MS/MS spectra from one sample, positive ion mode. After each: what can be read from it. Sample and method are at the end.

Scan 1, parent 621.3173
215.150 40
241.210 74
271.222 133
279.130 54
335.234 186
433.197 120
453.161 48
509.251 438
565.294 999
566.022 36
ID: Ion C33H51O7P2+, likely [M+H]+ of C33H50O7P2; structure open. This scan alone may not settle the call. Estimated probability 0.89. Observed at 51.8 min.
Candidates for C33H50O7P2 [M+H]+, with the chance of each: CC(C)(C)c1ccc(OP2OCC3(CO2)COP(=O)(Oc2ccc(C(C)(C)C)cc2C(C)(C)C)OC3)c(C(C)(C)C)c1: 0.29; CC(C)(C)c1ccc(OP2(=O)OCC3(CO2)COP(=O)(c2ccc(C(C)(C)C)cc2C(C)(C)C)OC3)c(C(C)(C)C)c1 (in silico): 0.03; other: 0.68
Peak formulas, by exact mass: m/z 433.197 C20H35O6P2+; m/z 453.161 C22H31O6P2+; m/z 565.294 C30H47O6P2+

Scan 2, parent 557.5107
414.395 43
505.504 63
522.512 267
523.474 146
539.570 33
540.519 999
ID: The ion is C36H65N2O2+. This scan alone may not settle the call. Some main peaks are unassigned, so the spectrum may be mixed. Observed at 51.9 min.

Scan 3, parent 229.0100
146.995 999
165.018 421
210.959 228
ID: Tentative formulas, best first: C7H5N2O7+ (score 0.26, explains 57%). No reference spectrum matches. Observed at 52.0 min.

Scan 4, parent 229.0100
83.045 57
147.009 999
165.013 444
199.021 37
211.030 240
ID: Tentative formulas, best first: C9H10O3PS+ (score 0.15, explains 64%). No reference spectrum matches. Observed at 52.0 min.

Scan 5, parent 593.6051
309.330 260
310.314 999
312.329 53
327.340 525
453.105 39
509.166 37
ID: [M+H]+ of C38H76N2O2; probably CCCCCCCCCCCCCCCCCC(=O)NCCNC(=O)CCCCCCCCCCCCCCCCC or a near isomer. Estimated probability 0.73. Observed at 52.2 min.
Candidates for C38H76N2O2 [M+H]+, with the chance of each: CCCCCCCCCCCCCCCCCC(=O)NCCNC(=O)CCCCCCCCCCCCCCCCC: 0.73; other: 0.27
Peak formulas, by exact mass: m/z 309.330 C20H41N2+; m/z 310.314 C20H40NO+; m/z 312.329 C20H42NO+; m/z 327.340 C20H43N2O+

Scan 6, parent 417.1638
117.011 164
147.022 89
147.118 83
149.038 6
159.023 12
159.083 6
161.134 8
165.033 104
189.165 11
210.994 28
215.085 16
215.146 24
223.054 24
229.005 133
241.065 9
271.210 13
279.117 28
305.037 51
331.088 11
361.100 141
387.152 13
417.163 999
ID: Tentatively CC(C)(C)c1ccc(OP2OCC3(COP(O)OC3)CO2)c(C(C)(C)C)c1 or a related isomer (C19H30O6P2, [M+H]+). Estimated probability 0.51. Observed at 52.3 min.
Candidates for C19H30O6P2 [M+H]+, with the chance of each: CC(C)(C)c1ccc(OP2OCC3(COP(O)OC3)CO2)c(C(C)(C)C)c1: 0.35; other: 0.65
Peak formulas, by exact mass: m/z 147.022 C5H8O3P+; m/z 147.118 C11H15+; m/z 161.134 C12H17+; m/z 189.165 C14H21+; m/z 215.146 C15H19O+; m/z 305.037 C11H15O6P2+; m/z 331.088 C14H21O5P2+; m/z 361.100 C15H23O6P2+; m/z 387.152 C18H29O5P2+; m/z 417.163 C19H31O6P2+ (precursor)

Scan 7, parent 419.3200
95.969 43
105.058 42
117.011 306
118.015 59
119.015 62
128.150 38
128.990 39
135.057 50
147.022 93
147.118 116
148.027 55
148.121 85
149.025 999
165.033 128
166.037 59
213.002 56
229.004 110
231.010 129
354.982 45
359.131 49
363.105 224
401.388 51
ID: Ion C26H43O4+, likely [M+H]+ of C26H42O4; structure open. This scan alone may not settle the call. Estimated probability 0.71. Observed at 52.4 min.
Peak formulas, by exact mass: m/z 147.118 C11H15+; m/z 149.025 C8H5O3+

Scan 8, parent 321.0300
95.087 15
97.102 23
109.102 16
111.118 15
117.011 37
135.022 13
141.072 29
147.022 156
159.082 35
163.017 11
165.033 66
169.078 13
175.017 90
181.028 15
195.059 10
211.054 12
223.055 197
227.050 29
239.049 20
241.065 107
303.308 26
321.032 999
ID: Reads as metal adduct ion. Estimated probability 0.52. Observed at 52.9 min.

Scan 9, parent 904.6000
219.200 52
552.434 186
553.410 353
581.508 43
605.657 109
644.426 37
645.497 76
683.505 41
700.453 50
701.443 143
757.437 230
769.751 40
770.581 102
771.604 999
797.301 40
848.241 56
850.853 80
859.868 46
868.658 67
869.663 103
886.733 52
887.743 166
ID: A weak lead: PI 38:4, C47H83O13P, [M+NH4]+. Estimated probability 0.58. Observed at 53.3 min.
Peak formulas, by exact mass: m/z 552.434 C32H58NO6+; m/z 581.508 C36H70O3P+; m/z 700.453 C33H67NO12P+; m/z 701.443 C37H66O10P+

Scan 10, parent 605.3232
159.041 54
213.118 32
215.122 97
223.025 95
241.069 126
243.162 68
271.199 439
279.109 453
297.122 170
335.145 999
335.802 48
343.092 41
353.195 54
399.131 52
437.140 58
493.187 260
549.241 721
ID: The ion is C33H51O6P2+. This scan alone may not settle the call. Some main peaks are unassigned, so the spectrum may be mixed. Observed at 53.4 min.

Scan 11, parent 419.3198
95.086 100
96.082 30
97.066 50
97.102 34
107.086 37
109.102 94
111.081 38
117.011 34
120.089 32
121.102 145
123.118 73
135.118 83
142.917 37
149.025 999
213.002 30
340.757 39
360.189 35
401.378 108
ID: Ion C26H43O4+, likely [M+H]+ of C26H42O4; structure open. Estimated probability 0.70. Observed at 53.4 min.
Peak formulas, by exact mass: m/z 95.086 C7H11+; m/z 97.066 C6H9O+; m/z 109.102 C8H13+; m/z 121.102 C9H13+; m/z 123.118 C9H15+; m/z 135.118 C10H15+; m/z 149.025 C8H5O3+

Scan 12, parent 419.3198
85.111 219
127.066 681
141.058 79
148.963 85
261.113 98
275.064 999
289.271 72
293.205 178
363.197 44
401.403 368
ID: Tentative composition C26H43O4+. This scan alone may not settle the call. Some main peaks are unassigned, so the spectrum may be mixed. Observed at 53.4 min.

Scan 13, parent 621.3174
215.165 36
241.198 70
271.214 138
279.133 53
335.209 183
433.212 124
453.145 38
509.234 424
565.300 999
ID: The ion is C33H51O7P2+. This scan alone may not settle the call. Some main peaks are unassigned, so the spectrum may be mixed. Observed at 53.9 min.

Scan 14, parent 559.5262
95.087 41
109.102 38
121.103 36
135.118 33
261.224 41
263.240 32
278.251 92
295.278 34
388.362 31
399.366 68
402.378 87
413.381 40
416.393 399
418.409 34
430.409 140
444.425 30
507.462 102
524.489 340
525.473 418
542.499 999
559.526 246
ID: Tentative composition C36H67N2O2+. Estimated probability 0.81. Observed at 54.1 min.
Peak formulas, by exact mass: m/z 95.087 C7H11+; m/z 261.224 C18H29O+; m/z 278.251 C18H32NO+; m/z 399.366 C28H47O+; m/z 402.378 C27H48NO+; m/z 413.381 C29H49O+; m/z 416.393 C28H50NO+; m/z 430.409 C29H52NO+; m/z 524.489 C36H62NO+; m/z 542.499 C36H64NO2+; m/z 559.526 C36H67N2O2+ (precursor)

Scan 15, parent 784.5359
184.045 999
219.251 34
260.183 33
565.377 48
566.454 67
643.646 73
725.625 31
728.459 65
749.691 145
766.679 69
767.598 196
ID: Tentative composition C48H70N3O6+. This ion alone may not settle the call. Some main peaks are unassigned, so the spectrum may be mixed. Observed at 54.2 min.

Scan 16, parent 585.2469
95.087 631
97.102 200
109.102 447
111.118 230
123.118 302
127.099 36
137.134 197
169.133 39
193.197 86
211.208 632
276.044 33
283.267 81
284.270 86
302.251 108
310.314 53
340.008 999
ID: Low-mass fragments fit 111.118 C8H15+, 97.102 C7H13+. No confident formula. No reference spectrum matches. Observed at 54.3 min.

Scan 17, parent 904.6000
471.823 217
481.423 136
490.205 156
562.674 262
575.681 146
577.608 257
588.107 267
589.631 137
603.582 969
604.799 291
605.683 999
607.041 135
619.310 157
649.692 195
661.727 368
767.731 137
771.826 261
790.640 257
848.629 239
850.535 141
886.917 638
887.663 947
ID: Tentative composition C47H87NO13P+. Observed at 54.4 min.

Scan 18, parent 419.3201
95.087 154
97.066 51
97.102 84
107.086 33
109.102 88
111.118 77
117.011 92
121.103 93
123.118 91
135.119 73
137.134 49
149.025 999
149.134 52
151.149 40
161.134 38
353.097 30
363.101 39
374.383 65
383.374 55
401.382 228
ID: Tentatively Diisononyl phthalate, CC(C)CCCCCCOC(=O)c1ccccc1C(=O)OCCCCCCC(C)C or a related isomer (C26H42O4, [M+H]+). Likely class: Benzene and substituted derivatives. This scan alone may not settle the call. Estimated probability 0.58. Observed at 54.6 min.
Candidates for C26H42O4 [M+H]+, with the chance of each: Diisononyl phthalate, CC(C)CCCCCCOC(=O)c1ccccc1C(=O)OCCCCCCC(C)C: 0.58; Octyl decyl phthalate, CCCCCCCCCCOC(=O)c1ccccc1C(=O)OCCCCCCCC: 0.03; Dinonyl phthalate, CCCCCCCCCOC(=O)c1ccccc1C(=O)OCCCCCCCCC: 0.03; other: 0.36
Peak formulas, by exact mass: m/z 95.087 C7H11+; m/z 97.066 C6H9O+; m/z 97.102 C7H13+; m/z 109.102 C8H13+; m/z 111.118 C8H15+; m/z 121.103 C9H13+; m/z 123.118 C9H15+; m/z 135.119 C10H15+; m/z 137.134 C10H17+; m/z 149.025 C8H5O3+; m/z 149.134 C11H17+

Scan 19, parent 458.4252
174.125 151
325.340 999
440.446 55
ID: Ion C27H56NO4+, likely [M+H]+ of C27H55NO4; structure open. Likely class: Fatty Acyls. This scan alone may not settle the call. Estimated probability 0.88. Observed at 54.7 min.

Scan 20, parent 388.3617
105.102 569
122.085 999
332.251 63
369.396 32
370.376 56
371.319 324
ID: Tentative composition C26H46NO+. This scan alone may not settle the call. Some main peaks are unassigned, so the spectrum may be mixed. Observed at 54.7 min.

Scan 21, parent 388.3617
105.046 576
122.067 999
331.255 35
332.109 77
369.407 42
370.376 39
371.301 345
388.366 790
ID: The ion is C26H46NO+. This scan alone may not settle the call. Some main peaks are unassigned, so the spectrum may be mixed. Observed at 54.7 min.

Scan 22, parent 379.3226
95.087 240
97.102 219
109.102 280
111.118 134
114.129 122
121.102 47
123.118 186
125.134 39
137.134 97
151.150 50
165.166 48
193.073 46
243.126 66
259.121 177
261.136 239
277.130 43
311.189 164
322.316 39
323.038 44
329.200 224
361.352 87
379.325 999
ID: Low-mass fragments fit 125.134 C9H17+, 114.129 C7H16N+, 111.118 C8H15+, 97.102 C7H13+. No confident formula. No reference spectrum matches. Observed at 54.9 min.

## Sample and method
Organism: Mus musculus
Instrument: LTQ Orbitrap Velos
Preparation in this study: Lipid extraction from about 2x10^5 dendritic cells; LC-MS in positive ion mode on an LTQ Orbitrap Velos.
Treatment: West Nile virus wild type (WNV-NY)
Material: dendritic cells
Method: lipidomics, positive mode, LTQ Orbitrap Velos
Time: 4 h
Project: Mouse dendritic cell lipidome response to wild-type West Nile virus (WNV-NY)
